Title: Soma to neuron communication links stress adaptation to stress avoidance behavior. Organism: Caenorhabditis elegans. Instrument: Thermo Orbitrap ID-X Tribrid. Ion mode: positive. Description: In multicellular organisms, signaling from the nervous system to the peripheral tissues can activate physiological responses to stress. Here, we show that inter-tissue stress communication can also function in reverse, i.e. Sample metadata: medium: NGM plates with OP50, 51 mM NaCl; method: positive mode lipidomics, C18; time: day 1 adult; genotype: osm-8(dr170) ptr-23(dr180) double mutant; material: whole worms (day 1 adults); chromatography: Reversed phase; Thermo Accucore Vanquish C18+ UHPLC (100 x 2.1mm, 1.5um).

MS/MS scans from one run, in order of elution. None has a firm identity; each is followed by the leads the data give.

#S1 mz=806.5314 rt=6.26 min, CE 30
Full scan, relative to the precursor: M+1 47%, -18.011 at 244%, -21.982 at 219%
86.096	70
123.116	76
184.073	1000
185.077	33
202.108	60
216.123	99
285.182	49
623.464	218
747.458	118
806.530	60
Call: Ion formula probably C43H78NNaO9P+. This ion alone may not settle the call.
Annotated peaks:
- 806.530 = precursor
- 747.458 = C40H69NaO9P+ (loss of C3H9N)
- 216.123 = C10H18NO4+
- 202.108 = C9H16NO4+
- 123.116 = C9H15+
- 86.096 = C5H12N+

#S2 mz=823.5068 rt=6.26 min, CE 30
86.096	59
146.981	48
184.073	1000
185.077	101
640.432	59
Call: The ion is C46H74NNaO8P+. What was isolated is the M+1 isotope of that ion. The spectrum may be mixed.

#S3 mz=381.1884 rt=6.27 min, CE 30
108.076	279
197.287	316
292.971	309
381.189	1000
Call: Ion formula probably C18H30NaO7+. This ion alone may not settle the call. The spectrum may be mixed.

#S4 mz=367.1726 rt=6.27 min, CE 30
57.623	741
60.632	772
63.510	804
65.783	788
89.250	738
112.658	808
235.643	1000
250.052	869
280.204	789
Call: Ion formula probably C17H28NaO7+. This ion alone may not settle the call. Some main peaks are unassigned, so the spectrum may be mixed. The spectrum may be mixed.

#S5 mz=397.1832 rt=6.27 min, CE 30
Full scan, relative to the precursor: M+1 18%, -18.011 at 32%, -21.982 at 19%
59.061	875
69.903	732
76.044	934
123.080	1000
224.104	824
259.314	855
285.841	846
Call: Ion formula probably C18H30NaO8+. This scan alone may not settle the call. Some main peaks are unassigned, so the spectrum may be mixed.

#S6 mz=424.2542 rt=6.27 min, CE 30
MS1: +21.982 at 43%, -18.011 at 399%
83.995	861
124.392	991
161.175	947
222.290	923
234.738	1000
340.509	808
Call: Ion formula probably C19H38NO9+. This ion alone may not settle the call. Some main peaks are unassigned, so the spectrum may be mixed.

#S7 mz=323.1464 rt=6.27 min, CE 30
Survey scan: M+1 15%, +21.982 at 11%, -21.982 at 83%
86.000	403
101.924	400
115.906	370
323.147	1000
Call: Ion formula probably C15H24NaO6+. This ion alone may not settle the call.

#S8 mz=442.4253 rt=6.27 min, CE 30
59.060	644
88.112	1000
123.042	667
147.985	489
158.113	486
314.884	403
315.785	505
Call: Ion formula probably C27H56NO3+. Some main peaks are unassigned, so the spectrum may be mixed. The spectrum may be mixed.
